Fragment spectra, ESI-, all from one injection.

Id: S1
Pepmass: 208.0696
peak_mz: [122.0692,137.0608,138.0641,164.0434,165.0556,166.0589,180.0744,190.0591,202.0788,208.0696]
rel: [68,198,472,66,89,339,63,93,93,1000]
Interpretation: The ion is C11H11O4-. The selected precursor is its M+1 isotope peak.

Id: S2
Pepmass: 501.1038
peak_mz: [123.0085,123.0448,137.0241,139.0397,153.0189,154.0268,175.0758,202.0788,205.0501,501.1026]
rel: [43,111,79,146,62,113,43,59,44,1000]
annotation: [null,"C7H7O2-","C7H5O3-","C7H7O3-","C7H5O4-","C7H6O4-•","C11H11O2-",null,"C11H9O4-","precursor"]
Interpretation: Ion C24H21O12-, likely [M-H]- of C24H22O12; structure open. (p = 0.81).

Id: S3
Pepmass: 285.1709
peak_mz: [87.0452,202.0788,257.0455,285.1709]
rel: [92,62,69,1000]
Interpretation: Ion formula probably C15H25O5-.

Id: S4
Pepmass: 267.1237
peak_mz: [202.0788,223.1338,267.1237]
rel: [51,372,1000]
annotation: [null,"C13H19O3-","precursor"]
Interpretation: The ion is C14H19O5-. (p = 0.99).

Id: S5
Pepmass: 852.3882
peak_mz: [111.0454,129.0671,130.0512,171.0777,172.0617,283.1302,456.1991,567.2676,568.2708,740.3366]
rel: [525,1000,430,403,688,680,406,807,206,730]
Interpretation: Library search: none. No confident formula. Fragments with one fitting formula: 172.0617 C7H10NO4-, 171.0777 C7H11N2O3-, 130.0512 C5H8NO3-, 129.0671 C5H9N2O2-, 111.0454 C6H7O2-.

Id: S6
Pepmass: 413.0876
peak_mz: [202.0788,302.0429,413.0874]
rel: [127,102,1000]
annotation: [null,"C15H10O7-•","precursor"]
Interpretation: Ion C21H17O9-, likely [M-H]- of C21H18O9; structure open. A better scan would help confirm this. (p = 0.90).

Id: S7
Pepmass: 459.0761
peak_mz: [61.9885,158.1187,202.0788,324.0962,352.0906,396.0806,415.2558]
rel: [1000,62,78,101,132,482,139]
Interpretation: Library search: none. No confident formula. Fragments with one fitting formula: 158.1187 C8H16NO2-.

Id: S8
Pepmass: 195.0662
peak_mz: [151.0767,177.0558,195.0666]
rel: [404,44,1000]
annotation: ["C9H11O2-","C10H9O3-","precursor"]
Interpretation: The ion is C10H11O4-. (p = 1.00).

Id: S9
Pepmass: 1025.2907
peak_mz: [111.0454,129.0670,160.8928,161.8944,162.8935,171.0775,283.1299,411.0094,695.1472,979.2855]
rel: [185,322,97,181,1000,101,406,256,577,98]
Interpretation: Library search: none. No confident formula. Fragments with one fitting formula: 171.0775 C7H11N2O3-, 129.0670 C5H9N2O2-, 111.0454 C6H7O2-.

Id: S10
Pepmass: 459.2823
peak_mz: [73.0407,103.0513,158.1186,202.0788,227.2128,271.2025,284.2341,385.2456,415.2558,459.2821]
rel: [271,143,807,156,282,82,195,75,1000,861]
annotation: ["C2H5N2O-","C3H7N2O2-","C8H16NO2-",null,"C13H27N2O-","C14H27N2O3-","C15H30N3O2-","C18H33N4O5-","C19H35N4O6-","precursor"]
Interpretation: Ion C21H39N4O7-, likely [M-H]- of C21H40N4O7; structure open. (p = 0.81).

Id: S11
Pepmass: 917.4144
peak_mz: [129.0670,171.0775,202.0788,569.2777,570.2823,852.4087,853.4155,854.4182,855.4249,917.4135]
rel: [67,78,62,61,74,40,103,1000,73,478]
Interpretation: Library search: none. No confident formula. Fragments with one fitting formula: 171.0775 C7H11N2O3-, 129.0670 C5H9N2O2-.

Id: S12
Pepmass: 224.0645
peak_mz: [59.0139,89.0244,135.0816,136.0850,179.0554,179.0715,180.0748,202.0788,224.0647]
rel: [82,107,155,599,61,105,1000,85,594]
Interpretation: The ion is C11H11O5-. The selected precursor is its M+1 isotope peak.

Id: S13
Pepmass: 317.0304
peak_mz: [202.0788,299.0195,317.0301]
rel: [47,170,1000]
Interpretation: The ion is C15H9O8-. (p = 1.00).

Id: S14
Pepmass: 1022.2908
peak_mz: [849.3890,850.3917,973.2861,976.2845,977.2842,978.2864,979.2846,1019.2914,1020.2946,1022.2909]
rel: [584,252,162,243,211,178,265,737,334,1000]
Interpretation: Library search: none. No confident formula. Neutral losses: HNCO to 979.2846, CH2O2 to 976.2845.

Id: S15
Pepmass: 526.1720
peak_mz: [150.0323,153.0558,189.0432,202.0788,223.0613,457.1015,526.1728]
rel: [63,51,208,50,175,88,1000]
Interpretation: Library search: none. Formula candidates: C27H28NO10- (100% of fragment height). If right, neutral C27H29NO10, [M-H]-. If C27H28NO10-: fragment formulas: 223.0613 C11H11O5-, 153.0558 C8H9O3-.

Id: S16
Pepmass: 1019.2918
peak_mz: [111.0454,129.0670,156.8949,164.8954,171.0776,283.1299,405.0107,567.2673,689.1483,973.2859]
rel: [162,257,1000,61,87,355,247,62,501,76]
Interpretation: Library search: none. No confident formula. Fragments with one fitting formula: 171.0776 C7H11N2O3-, 129.0670 C5H9N2O2-, 111.0454 C6H7O2-.

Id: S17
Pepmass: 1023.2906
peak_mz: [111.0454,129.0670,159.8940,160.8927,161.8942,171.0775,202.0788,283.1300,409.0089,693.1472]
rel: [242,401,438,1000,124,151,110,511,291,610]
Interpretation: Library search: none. No confident formula. Fragments with one fitting formula: 171.0775 C7H11N2O3-, 129.0670 C5H9N2O2-, 111.0454 C6H7O2-.

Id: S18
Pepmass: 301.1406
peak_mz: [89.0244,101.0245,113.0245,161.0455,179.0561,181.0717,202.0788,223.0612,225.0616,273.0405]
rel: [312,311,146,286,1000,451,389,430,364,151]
annotation: ["C3H5O3-","C4H5O3-","C5H5O3-","C6H9O5-","C6H11O6-","C6H13O6-",null,"C11H11O5-",null,null]
Interpretation: Ion formula probably C13H21N2O6-. (p = 0.63).

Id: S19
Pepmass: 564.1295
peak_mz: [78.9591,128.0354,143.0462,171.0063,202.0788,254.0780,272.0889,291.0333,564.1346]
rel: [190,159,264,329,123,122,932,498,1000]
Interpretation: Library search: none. No confident formula. Fragments with one fitting formula: 143.0462 C5H7N2O3-, 128.0354 C5H6NO3-.

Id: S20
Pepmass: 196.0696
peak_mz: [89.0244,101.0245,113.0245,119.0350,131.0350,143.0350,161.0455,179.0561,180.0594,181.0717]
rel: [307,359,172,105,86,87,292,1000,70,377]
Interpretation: The ion is C10H11O4-. The selected precursor is its M+1 isotope peak.

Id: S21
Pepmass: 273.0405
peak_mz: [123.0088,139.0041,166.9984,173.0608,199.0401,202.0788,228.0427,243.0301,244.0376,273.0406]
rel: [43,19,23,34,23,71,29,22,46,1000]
annotation: [null,null,null,"C11H9O2-","C12H7O3-",null,"C13H8O4-•","C13H7O5-","C13H8O5-•","precursor"]
Interpretation: The ion is C14H9O6-. May be an in-source fragment. (p = 1.00).

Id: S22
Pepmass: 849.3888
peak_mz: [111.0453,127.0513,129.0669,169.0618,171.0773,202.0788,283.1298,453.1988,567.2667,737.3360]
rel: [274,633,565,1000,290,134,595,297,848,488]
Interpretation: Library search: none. No confident formula. Fragments with one fitting formula: 171.0773 C7H11N2O3-, 169.0618 C7H9N2O3-, 129.0669 C5H9N2O2-, 127.0513 C5H7N2O2-, 111.0453 C6H7O2-.

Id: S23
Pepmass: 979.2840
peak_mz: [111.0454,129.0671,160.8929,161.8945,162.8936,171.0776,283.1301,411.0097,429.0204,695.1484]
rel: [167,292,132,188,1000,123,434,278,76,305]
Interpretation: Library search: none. No confident formula. Fragments with one fitting formula: 171.0776 C7H11N2O3-, 129.0671 C5H9N2O2-, 111.0454 C6H7O2-.

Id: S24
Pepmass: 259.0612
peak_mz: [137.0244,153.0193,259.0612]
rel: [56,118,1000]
annotation: ["C7H5O3-","C7H5O4-","precursor"]
Interpretation: Ion C14H11O5-, likely [M-H]- of C14H12O5; structure open. A better scan would help confirm this. (p = 0.83).
Structure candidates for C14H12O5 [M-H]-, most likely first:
Pintulin, O=C1C=C2COC(OCc3cccc(O)c3)C=C2O1 (0.10)
none of these (0.90)

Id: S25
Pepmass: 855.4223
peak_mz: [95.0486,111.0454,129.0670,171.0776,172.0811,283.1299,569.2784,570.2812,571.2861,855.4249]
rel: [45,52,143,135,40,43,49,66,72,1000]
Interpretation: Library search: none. No confident formula. Fragments with one fitting formula: 171.0776 C7H11N2O3-, 129.0670 C5H9N2O2-, 111.0454 C6H7O2-.

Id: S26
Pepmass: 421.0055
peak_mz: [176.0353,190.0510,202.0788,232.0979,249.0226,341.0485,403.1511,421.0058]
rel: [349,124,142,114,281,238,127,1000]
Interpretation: Ion formula probably C18H13O8S2-. A better scan would help confirm this.

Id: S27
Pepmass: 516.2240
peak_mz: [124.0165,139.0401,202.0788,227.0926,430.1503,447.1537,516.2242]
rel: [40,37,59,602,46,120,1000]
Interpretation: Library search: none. Formula candidates: C27H34NO9- (100% of fragment height). If right, neutral C27H35NO9, [M-H]-. If C27H34NO9-: peaks explained: 430.1503 C22H24NO8-, 227.0926 C11H15O5-, 139.0401 C7H7O3-.

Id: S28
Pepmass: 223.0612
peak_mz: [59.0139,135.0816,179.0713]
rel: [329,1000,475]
annotation: ["C2H3O2-","C9H11O-","C10H11O3-"]
Interpretation: The ion is C11H11O5-. (p = 0.99).

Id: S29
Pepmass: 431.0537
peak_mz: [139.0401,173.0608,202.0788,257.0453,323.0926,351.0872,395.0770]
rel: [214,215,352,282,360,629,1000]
annotation: ["C7H7O3-","C11H9O2-",null,"C14H9O5-","C19H15O5-","C20H15O6-","C21H15O8-"]
Interpretation: Ion C21H16ClO8-, likely [M+Cl]- of C21H16O8; structure open. (p = 0.73).

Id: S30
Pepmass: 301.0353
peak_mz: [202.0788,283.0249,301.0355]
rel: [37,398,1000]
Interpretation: The ion is C15H9O7-. (p = 0.99).

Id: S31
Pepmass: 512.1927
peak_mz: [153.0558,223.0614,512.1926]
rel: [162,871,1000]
annotation: ["C8H9O3-","C11H11O5-","precursor"]
Interpretation: Ion formula probably C27H30NO9-. (p = 0.83).

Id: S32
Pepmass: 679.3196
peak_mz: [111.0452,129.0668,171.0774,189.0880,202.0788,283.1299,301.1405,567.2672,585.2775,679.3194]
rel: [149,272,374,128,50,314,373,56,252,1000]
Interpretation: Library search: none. Formula candidates: C32H47N4O12- (100% of fragment height). Fragments with one fitting formula: 171.0774 C7H11N2O3-, 129.0668 C5H9N2O2-, 111.0452 C6H7O2-.

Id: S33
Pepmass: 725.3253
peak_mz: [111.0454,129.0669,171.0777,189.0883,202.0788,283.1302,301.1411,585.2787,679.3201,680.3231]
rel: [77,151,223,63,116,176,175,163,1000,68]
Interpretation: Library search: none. No confident formula. Neutral losses: CH2O2 to 679.3201. Fragments with one fitting formula: 171.0777 C7H11N2O3-, 129.0669 C5H9N2O2-, 111.0454 C6H7O2-.

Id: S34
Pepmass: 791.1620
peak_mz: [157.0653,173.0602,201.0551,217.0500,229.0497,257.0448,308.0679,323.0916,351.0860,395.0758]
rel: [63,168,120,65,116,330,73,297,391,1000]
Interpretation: The ion is C42H31O16-.
